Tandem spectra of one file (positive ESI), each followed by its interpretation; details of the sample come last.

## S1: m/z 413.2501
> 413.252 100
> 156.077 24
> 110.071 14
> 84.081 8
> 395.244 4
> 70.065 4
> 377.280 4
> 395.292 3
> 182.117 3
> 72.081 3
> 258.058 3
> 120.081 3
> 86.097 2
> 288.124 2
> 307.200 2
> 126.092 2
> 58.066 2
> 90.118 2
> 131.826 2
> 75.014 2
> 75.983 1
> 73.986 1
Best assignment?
By mass alone: 126.092 C7H12NO+, 120.081 C8H10N+, 110.071 C5H8N3+, 86.097 C5H12N+, 84.081 C5H10N+, 72.081 C4H10N+, 70.065 C4H8N+, 58.066 C3H8N+. Commonly read as 110.071 (histidine immonium), 84.081 (lysine or pipecolate immonium), 70.065 (proline immonium), though other structures fit. Formula candidates: C18H33N6O5+ (score 0.09, explains 63%). tR 198 s.

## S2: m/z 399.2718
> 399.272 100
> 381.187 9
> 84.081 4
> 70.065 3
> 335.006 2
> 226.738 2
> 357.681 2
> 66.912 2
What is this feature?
By mass alone: 84.081 C5H10N+, 70.065 C4H8N+. Commonly read as 84.081 (lysine or pipecolate immonium), 70.065 (proline immonium), though other structures fit. tR 199 s.

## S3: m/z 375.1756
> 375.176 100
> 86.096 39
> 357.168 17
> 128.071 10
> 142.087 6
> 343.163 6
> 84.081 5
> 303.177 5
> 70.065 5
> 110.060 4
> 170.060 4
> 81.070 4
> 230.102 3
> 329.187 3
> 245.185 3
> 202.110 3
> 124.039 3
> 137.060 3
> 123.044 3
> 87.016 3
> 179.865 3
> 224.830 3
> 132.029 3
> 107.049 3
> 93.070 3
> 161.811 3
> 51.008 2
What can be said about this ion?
Tentative composition C16H27N2O8+. The call may need more than this one scan. (p = 0.52). tR 197 s.
Peak assignments: 51.008 = H3O3+ | 70.065 = C4H8N+ | 81.070 = C6H9+ | 84.081 = C5H10N+ | 86.096 = C5H12N+ | 93.070 = C7H9+ | 107.049 = C7H7O+ | 110.060 = C6H8NO+ | 123.044 = C7H7O2+ | 124.039 = C6H6NO2+ | 128.071 = C6H10NO2+ | 132.029 = C4H6NO4+ | 137.060 = C8H9O2+ | 142.087 = C7H12NO2+ | 170.060 = C11H8NO+ | 230.102 = C10H16NO5+ | 245.185 = C12H25N2O3+ | 375.176 = C16H27N2O8+ precursor

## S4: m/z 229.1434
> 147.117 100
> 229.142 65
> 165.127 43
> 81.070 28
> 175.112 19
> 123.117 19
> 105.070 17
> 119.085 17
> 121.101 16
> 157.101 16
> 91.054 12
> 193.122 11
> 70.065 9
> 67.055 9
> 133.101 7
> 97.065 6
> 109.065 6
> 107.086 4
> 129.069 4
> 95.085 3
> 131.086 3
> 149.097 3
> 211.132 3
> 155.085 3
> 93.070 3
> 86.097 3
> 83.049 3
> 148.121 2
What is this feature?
Probably FA 12:2;O2, C12H20O4, as [M+H]+. (p = 0.77). tR 201 s.
Peak assignments: 67.055 = C5H7+ | 81.070 = C6H9+ | 91.054 = C7H7+ | 97.065 = C6H9O+ | 105.070 = C8H9+ | 109.065 = C7H9O+ | 119.085 = C9H11+ | 121.101 = C9H13+ | 123.117 = C9H15+ | 133.101 = C10H13+ (C2H8O4 lost) | 147.117 = C11H15+ (CH6O4 lost) | 157.101 = C12H13+ (H8O4 lost) | 165.127 = C11H17O+ (CH2O2 + H2O lost) | 175.112 = C12H15O+ (3 H2O lost) | 193.122 = C12H17O2+ (2 H2O lost) | 229.142 = C12H21O4+ precursor

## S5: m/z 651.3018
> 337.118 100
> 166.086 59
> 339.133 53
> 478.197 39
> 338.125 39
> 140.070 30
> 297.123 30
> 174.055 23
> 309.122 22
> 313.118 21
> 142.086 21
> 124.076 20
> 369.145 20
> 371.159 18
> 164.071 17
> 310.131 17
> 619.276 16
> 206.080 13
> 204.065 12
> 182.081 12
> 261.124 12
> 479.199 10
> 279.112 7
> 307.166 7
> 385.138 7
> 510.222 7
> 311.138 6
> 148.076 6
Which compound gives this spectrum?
Ion C34H43N4O9+, likely [M+H]+ of C34H42N4O9; structure open. (p = 0.88). tR 205 s.
Peak assignments: 124.076 = C7H10NO+ | 140.070 = C7H10NO2+ | 142.086 = C7H12NO2+ | 148.076 = C9H10NO+ | 164.071 = C9H10NO2+ | 166.086 = C9H12NO2+ | 174.055 = C10H8NO2+ | 182.081 = C9H12NO3+ | 204.065 = C11H10NO3+ | 206.080 = C11H12NO3+ | 261.124 = C14H17N2O3+ | 279.112 = C17H15N2O2+ | 297.123 = C17H17N2O3+ | 307.166 = C16H23N2O4+ | 309.122 = C18H17N2O3+ | 310.131 = C18H18N2O3+• | 311.138 = C18H19N2O3+ | 313.118 = C17H17N2O4+ | 337.118 = C19H17N2O4+ | 338.125 = C19H18N2O4+• | 339.133 = C19H19N2O4+ | 369.145 = C20H21N2O5+ | 371.159 = C20H23N2O5+ | 385.138 = C20H21N2O6+ | 478.197 = C26H28N3O6+ | 510.222 = C27H32N3O7+ | 619.276 = C33H39N4O8+ (CH4O lost)

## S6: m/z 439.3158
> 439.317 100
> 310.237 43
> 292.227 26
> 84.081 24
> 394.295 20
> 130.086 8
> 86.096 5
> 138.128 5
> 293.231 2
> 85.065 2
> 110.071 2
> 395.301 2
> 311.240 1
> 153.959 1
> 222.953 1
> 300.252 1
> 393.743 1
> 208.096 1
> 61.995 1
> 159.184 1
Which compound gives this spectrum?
Tentative composition C24H43N2O5+. This scan alone may not settle the call. (p = 0.73). tR 205 s.
Peak assignments: 84.081 = C5H10N+ | 85.065 = C5H9O+ | 86.096 = C5H12N+ | 130.086 = C6H12NO2+ | 138.128 = C9H16N+ | 292.227 = C18H30NO2+ | 310.237 = C18H32NO3+ | 394.295 = C23H40NO4+ (CH3NO lost) | 439.317 = C24H43N2O5+ precursor

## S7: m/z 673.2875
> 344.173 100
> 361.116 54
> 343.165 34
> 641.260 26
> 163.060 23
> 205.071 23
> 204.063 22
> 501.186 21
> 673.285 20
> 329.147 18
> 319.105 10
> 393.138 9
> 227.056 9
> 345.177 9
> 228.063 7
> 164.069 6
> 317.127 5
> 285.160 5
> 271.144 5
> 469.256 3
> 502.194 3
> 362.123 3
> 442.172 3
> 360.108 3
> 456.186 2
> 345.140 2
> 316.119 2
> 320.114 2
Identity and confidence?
Tentative composition C34H42N4NaO9+. This scan alone may not settle the call. (p = 0.72). tR 204 s.
Peak assignments: 163.060 = C6H11O5+ | 164.069 = C7H11NNaO2+ | 204.063 = C9H11NNaO3+ | 228.063 = C11H11NNaO3+ | 271.144 = C16H19N2O2+ | 317.127 = C18H18N2NaO2+ | 343.165 = C19H23N2O4+ | 344.173 = C20H23N3NaO+ | 361.116 = C19H18N2NaO4+ | 393.138 = C15H22N4NaO7+ | 641.260 = C33H38N4NaO8+ (CH4O lost) | 673.285 = C34H42N4NaO9+ precursor

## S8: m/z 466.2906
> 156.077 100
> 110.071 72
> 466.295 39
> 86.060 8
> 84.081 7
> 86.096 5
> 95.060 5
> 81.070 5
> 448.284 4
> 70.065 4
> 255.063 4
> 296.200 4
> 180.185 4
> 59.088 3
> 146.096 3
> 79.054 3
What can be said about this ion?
Tentative composition C24H40N3O6+. (p = 0.64). tR 198 s.
Peak assignments: 81.070 = C6H9+ | 84.081 = C5H10N+ | 86.060 = C4H8NO+ | 86.096 = C5H12N+ | 95.060 = C5H7N2+ | 110.071 = C5H8N3+ | 156.077 = C6H10N3O2+ | 466.295 = C24H40N3O6+ precursor

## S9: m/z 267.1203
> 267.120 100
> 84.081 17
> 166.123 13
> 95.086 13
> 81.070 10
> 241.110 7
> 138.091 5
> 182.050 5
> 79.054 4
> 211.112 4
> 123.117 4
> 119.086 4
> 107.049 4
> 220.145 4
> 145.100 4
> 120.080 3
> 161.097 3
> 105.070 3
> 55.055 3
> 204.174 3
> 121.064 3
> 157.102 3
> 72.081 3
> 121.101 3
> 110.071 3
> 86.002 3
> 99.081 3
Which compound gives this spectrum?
By mass alone: 157.102 C12H13+, 145.100 C11H13+, 123.117 C9H15+, 121.101 C9H13+, 120.080 C8H10N+, 110.071 C5H8N3+, 105.070 C8H9+, 99.081 C6H11O+, 95.086 C7H11+, 84.081 C5H10N+, 81.070 C6H9+, 79.054 C6H7+, 72.081 C4H10N+, 55.055 C4H7+. Commonly read as 120.080 (phenylalanine immonium), 110.071 (histidine immonium), 84.081 (lysine or pipecolate immonium), though other structures fit. tR 200 s.

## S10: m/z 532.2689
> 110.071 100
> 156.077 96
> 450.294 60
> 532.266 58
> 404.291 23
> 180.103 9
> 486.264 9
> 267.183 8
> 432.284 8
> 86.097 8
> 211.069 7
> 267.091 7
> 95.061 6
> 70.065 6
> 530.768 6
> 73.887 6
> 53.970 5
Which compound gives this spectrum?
By mass alone: 156.077 C6H10N3O2+, 110.071 C5H8N3+, 95.061 C5H7N2+, 86.097 C5H12N+, 70.065 C4H8N+. Commonly read as 110.071 (histidine immonium), though other structures fit. Formula candidates: C24H42N3O8S+ (score 0.26, explains 84%). tR 203 s.

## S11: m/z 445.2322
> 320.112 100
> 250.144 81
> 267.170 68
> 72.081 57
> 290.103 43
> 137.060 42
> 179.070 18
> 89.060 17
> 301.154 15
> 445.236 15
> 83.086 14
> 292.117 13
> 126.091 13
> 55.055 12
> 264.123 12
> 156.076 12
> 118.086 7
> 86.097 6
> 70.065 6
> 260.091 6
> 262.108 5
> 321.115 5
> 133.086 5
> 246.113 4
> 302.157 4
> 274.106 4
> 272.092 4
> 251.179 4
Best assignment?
Ion C24H33N2O6+, likely [M+H]+ of C24H32N2O6; structure open. Class: Phenols. (p = 0.86). tR 204 s.
Candidates for C24H32N2O6 [M+H]+, with the chance of each: JBIR-94, COc1cc(CCC(=O)NCCCCNC(=O)CCc2ccc(O)c(OC)c2)ccc1O, p=0.48 | none of these, p=0.52
Peak assignments: 55.055 = C4H7+ | 70.065 = C4H8N+ | 72.081 = C4H10N+ | 83.086 = C6H11+ | 86.097 = C5H12N+ | 118.086 = C5H12NO2+ | 126.091 = C7H12NO+ | 137.060 = C8H9O2+ | 179.070 = C10H11O3+ | 250.144 = C14H20NO3+ | 260.091 = C14H14NO4+ | 262.108 = C14H16NO4+ | 264.123 = C14H18NO4+ | 267.170 = C14H23N2O3+ | 290.103 = C15H16NO5+ | 292.117 = C15H18NO5+ | 301.154 = C17H21N2O3+ | 320.112 = C16H18NO6+ | 445.236 = C24H33N2O6+ precursor

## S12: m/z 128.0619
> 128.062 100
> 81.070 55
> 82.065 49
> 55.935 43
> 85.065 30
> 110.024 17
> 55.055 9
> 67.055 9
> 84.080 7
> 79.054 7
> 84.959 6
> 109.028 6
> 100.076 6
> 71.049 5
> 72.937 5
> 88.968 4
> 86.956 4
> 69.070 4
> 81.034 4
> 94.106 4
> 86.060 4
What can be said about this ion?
By mass alone: 67.055 C5H7+. tR 202 s.

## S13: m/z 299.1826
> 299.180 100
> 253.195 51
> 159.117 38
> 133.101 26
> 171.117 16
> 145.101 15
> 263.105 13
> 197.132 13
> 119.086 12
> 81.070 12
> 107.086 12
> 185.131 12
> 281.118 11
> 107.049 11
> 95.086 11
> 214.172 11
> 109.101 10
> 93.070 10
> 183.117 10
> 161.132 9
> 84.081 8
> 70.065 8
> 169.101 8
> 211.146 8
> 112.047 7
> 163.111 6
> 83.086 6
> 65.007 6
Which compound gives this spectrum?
By mass alone: 171.117 C13H15+, 169.101 C13H13+, 161.132 C12H17+, 159.117 C12H15+, 145.101 C11H13+, 133.101 C10H13+, 119.086 C9H11+, 109.101 C8H13+, 107.086 C8H11+, 95.086 C7H11+, 93.070 C7H9+, 84.081 C5H10N+, 83.086 C6H11+, 81.070 C6H9+, 70.065 C4H8N+. Commonly read as 84.081 (lysine or pipecolate immonium), 70.065 (proline immonium), though other structures fit. tR 198 s.

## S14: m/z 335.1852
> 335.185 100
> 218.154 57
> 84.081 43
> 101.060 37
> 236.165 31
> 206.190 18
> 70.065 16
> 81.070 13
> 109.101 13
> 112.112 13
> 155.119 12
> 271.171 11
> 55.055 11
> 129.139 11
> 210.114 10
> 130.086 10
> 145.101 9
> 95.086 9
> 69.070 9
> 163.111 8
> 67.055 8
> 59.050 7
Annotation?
By mass alone: 145.101 C11H13+, 129.139 C7H17N2+, 112.112 C7H14N+, 109.101 C8H13+, 101.060 C5H9O2+, 95.086 C7H11+, 84.081 C5H10N+, 81.070 C6H9+, 70.065 C4H8N+, 69.070 C5H9+, 67.055 C5H7+, 59.050 C3H7O+, 55.055 C4H7+. Commonly read as 84.081 (lysine or pipecolate immonium), 70.065 (proline immonium), though other structures fit. tR 199 s.

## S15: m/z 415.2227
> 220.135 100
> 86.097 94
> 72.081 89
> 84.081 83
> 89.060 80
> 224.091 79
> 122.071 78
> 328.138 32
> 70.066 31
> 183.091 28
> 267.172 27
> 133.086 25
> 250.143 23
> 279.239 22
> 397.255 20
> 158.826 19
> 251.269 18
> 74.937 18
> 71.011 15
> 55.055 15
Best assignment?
Ion C23H31N2O5+, likely [M+H]+ of C23H30N2O5; structure open. This scan alone may not settle the call. (p = 0.92). tR 201 s.
Candidates for C23H30N2O5 [M+H]+, with the chance of each: COc1cc(CCC(=O)NCCCCNC(=O)CCc2ccc(O)cc2)ccc1O (in silico), p=0.19 | none of these, p=0.81
Peak assignments: 55.055 = C4H7+ | 70.066 = C4H8N+ | 72.081 = C4H10N+ | 84.081 = C5H10N+ | 86.097 = C5H12N+ | 183.091 = C12H11N2+ | 250.143 = C14H20NO3+

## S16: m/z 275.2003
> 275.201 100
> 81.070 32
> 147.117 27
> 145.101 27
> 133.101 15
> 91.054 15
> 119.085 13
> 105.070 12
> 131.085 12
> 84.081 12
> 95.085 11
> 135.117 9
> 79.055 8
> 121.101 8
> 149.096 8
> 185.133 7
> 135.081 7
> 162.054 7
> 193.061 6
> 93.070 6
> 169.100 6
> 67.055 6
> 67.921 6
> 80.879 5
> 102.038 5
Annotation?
By mass alone: 149.096 C10H13O+, 147.117 C11H15+, 145.101 C11H13+, 135.117 C10H15+, 135.081 C9H11O+, 133.101 C10H13+, 131.085 C10H11+, 121.101 C9H13+, 119.085 C9H11+, 105.070 C8H9+, 95.085 C7H11+, 93.070 C7H9+, 91.054 C7H7+, 84.081 C5H10N+, 81.070 C6H9+, 79.055 C6H7+, 67.055 C5H7+. Commonly read as 91.054 (benzyl or tropylium), 84.081 (lysine or pipecolate immonium), though other structures fit. tR 198 s.

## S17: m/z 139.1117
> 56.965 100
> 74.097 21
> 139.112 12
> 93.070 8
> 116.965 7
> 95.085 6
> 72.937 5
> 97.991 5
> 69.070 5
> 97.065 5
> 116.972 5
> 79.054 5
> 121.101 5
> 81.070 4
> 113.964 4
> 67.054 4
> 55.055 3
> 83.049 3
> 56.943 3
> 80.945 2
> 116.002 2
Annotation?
Composition C9H15O+; not identified further. Some main peaks are unassigned, so the spectrum may be mixed. tR 200 s.

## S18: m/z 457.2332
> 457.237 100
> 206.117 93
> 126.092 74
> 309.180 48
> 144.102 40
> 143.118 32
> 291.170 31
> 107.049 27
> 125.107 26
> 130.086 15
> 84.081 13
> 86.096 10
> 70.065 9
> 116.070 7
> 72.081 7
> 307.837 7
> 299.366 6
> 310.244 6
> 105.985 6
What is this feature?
Formula candidates: C25H33N2O6+ (score 0.73, explains 88%). Assuming C25H33N2O6+: main product ions: 309.180 C16H25N2O4+, 291.170 C16H23N2O3+, 206.117 C12H16NO2+, 144.102 C7H14NO2+, 143.118 C7H15N2O+, 130.086 C6H12NO2+, 126.092 C7H12NO+, 125.107 C7H13N2+, 116.070 C5H10NO2+, 107.049 C7H7O+, 86.096 C5H12N+, 84.081 C5H10N+, 72.081 C4H10N+, 70.065 C4H8N+. tR 202 s.

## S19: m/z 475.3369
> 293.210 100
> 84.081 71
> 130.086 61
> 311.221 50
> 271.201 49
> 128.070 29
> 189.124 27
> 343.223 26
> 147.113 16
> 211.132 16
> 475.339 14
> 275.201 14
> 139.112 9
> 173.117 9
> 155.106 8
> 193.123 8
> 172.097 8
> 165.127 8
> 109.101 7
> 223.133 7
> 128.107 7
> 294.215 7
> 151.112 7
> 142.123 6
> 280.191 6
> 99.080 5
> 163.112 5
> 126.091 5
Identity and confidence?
Tentative composition C24H47N2O7+. (p = 0.59). tR 205 s.
Peak assignments: 84.081 = C5H10N+ | 99.080 = C6H11O+ | 109.101 = C8H13+ | 126.091 = C7H12NO+ | 128.070 = C6H10NO2+ | 128.107 = C7H14NO+ | 130.086 = C6H12NO2+ | 139.112 = C9H15O+ | 142.123 = C8H16NO+ | 147.113 = C6H15N2O2+ | 151.112 = C10H15O+ | 155.106 = C9H15O2+ | 163.112 = C11H15O+ | 165.127 = C11H17O+ | 172.097 = C8H14NO3+ | 173.117 = C9H17O3+ | 189.124 = C8H17N2O3+ | 193.123 = C12H17O2+ | 211.132 = C12H19O3+ | 223.133 = C13H19O3+ | 271.201 = C14H27N2O3+ | 311.221 = C18H31O4+ | 343.223 = C17H31N2O5+ | 475.339 = C24H47N2O7+ precursor

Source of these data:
Sample origin: Mus musculus
Mass spectrometer: Q Exactive
Study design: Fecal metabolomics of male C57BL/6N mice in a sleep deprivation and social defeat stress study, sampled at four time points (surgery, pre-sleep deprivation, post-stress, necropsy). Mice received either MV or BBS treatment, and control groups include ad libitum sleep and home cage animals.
Treatment: BBS (control)
Method: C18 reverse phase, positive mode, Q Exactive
Strain: C57BL/6N
Material: stool
Time: surgery
Extract: methanol-water (1:1)
Latitude and longitude as deposited: 42.06 N, 87.67 W
Sleep: sleep deprivation
Dataset: ONR Primary - Stool
Keywords: sleep, GNPS, ONR, Stool, Metabolomics
Repository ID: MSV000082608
